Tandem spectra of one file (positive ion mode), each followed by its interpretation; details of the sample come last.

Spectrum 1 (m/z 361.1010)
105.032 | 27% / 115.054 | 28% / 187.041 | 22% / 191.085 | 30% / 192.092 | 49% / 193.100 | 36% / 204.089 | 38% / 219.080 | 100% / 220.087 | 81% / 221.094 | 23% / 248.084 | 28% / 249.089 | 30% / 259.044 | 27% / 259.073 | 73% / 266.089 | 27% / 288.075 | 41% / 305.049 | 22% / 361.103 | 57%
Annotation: Likely formula C20H18O5 ([M+Na]+, ion C20H18NaO5+). Another ion of the same compound would help confirm this. It comes off at 568 s.
Assigned peaks: 115.054 C9H7+; 191.085 C15H11+; 193.100 C15H13+; 219.080 C16H11O+; 361.103 C20H18NaO5+ precursor

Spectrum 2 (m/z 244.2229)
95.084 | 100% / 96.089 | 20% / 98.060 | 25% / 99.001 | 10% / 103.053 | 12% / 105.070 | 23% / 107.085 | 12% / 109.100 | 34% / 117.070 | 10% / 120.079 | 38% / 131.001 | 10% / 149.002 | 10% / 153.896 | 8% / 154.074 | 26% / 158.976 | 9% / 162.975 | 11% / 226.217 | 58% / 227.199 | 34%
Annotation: Tentative formulas, best first: C14H30NO2+ (score 0.39, explains 65%). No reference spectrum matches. It comes off at 563 s.

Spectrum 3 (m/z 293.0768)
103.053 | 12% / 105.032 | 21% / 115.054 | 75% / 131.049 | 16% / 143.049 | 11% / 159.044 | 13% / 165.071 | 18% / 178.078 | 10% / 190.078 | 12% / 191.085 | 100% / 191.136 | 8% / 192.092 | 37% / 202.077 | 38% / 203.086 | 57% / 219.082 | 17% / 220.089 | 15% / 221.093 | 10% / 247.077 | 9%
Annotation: Likely formula C18H12O4 ([M+H]+, ion C18H13O4+). This scan alone may not settle the call. It comes off at 569 s.
Ranked candidates for C18H12O4 [M+H]+: 12% O=C1OC(=O)C2C1C1OC2(c2ccccc2)c2ccccc21; 10% Ralfuranone I, O=C(O)C1=C(c2ccccc2)C(=Cc2ccccc2)C(=O)O1; 3% 3,6-diphenylcyclohexane-1,2,4,5-tetrone, O=C1C(=O)C(c2ccccc2)C(=O)C(=O)C1c1ccccc1; 75% something else
Assigned peaks: 103.053 C8H7+; 105.032 C7H5O+; 115.054 C9H7+; 131.049 C9H7O+; 143.049 C10H7O+; 159.044 C10H7O2+; 165.071 C13H9+; 191.085 C15H11+; 203.086 C16H11+ loss of C2H2O4; 221.093 C16H13O+ loss of C2O3; 247.077 C17H11O2+ loss of CH2O2

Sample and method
Organism or sample type: Photorhabdus or Xenorhabdus
Mass spectrometer: impact
Preparation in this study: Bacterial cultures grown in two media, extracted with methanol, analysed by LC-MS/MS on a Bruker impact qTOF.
Extract: methanol
Method: Bruker impact qTOF LC-MS/MS
Material: bacterial culture extract
Project: PhotoXeno Thai screen
Tags: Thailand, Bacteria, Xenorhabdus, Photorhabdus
